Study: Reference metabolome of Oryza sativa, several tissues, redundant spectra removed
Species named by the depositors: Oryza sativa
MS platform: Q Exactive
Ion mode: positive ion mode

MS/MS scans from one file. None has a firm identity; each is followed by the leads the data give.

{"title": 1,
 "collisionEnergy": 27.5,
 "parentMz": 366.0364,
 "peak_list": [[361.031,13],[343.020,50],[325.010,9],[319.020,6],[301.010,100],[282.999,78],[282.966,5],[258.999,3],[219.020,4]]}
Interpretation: Likely metal adduct ion.

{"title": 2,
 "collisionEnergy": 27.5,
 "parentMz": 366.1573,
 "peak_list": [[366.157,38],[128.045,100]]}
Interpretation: Formula candidates: C18H25ClN3O3+ (74% of fragment height).

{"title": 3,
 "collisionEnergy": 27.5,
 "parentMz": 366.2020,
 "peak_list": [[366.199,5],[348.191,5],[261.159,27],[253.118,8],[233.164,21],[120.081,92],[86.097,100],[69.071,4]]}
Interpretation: Tentatively Phe-Leu-Ser, CC(C)CC(NC(=O)C(N)Cc1ccccc1)C(=O)NC(CO)C(=O)O or a related isomer (C18H27N3O5, [M+H]+). Likely class: Polypeptides.
Peak assignments: 366.199 = C18H28N3O5+ (precursor); 348.191 = C18H26N3O4+ loss of H2O; 261.159 = C15H21N2O2+; 253.118 = C12H17N2O4+; 233.164 = C14H21N2O+; 120.081 = C8H10N+; 86.097 = C5H12N+; 69.071 = C5H9+
Structure candidates for C18H27N3O5 [M+H]+, most likely first: 17% Phe-Ile-Ser, CCC(C)C(NC(=O)C(N)Cc1ccccc1)C(=O)NC(CO)C(=O)O; 17% Phe-Leu-Ser, CC(C)CC(NC(=O)C(N)Cc1ccccc1)C(=O)NC(CO)C(=O)O; 3% Leu-Phe-Ser, CC(C)CC(N)C(=O)NC(Cc1ccccc1)C(=O)NC(CO)C(=O)O; 63% none of these

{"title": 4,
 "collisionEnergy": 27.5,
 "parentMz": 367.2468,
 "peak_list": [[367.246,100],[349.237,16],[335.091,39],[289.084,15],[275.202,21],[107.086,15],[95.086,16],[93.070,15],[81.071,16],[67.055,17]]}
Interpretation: Losses from the precursor: H2O to 349.237. By mass alone: 107.086 C8H11+, 95.086 C7H11+, 93.070 C7H9+.

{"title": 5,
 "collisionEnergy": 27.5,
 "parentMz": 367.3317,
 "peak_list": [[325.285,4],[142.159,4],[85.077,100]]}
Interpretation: Ion formula probably C22H43N2O2+.
Peak assignments: 325.285 = C19H37N2O2+ loss of C3H6; 85.077 = C4H9N2+

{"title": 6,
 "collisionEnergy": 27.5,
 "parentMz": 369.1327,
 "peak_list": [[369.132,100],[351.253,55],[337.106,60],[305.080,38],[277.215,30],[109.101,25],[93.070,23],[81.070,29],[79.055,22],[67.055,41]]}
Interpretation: Ion formula probably C21H21O6+.
Peak assignments: 369.132 = C21H21O6+ (precursor); 337.106 = C20H17O5+ loss of CH4O; 305.080 = C19H13O4+ loss of C2H8O2; 109.101 = C8H13+; 93.070 = C7H9+; 81.070 = C6H9+; 79.055 = C6H7+; 67.055 = C5H7+

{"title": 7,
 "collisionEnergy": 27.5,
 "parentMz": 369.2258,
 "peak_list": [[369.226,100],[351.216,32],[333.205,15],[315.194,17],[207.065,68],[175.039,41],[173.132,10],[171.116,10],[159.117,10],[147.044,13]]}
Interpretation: Formula candidates: C20H33O6+ (85% of fragment height). Assuming C20H33O6+: fragment formulas: 351.216 C20H31O5+, 333.205 C20H29O4+, 315.194 C20H27O3+, 175.039 C10H7O3+, 173.132 C13H17+, 171.116 C13H15+, 159.117 C12H15+, 147.044 C9H7O2+. Losses from the precursor: H2O to 351.216, 2 H2O to 333.205, 3 H2O to 315.194.

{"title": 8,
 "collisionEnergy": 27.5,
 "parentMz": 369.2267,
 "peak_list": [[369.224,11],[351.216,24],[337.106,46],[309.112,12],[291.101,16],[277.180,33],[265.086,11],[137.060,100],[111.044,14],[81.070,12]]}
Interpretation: Ion C20H33O6+, likely [M+H]+ of C20H32O6; structure open.
Peak assignments: 369.224 = C20H33O6+ (precursor); 351.216 = C20H31O5+ loss of H2O; 277.180 = C17H25O3+ loss of C3H8O3; 137.060 = C8H9O2+; 111.044 = C6H7O2+; 81.070 = C6H9+
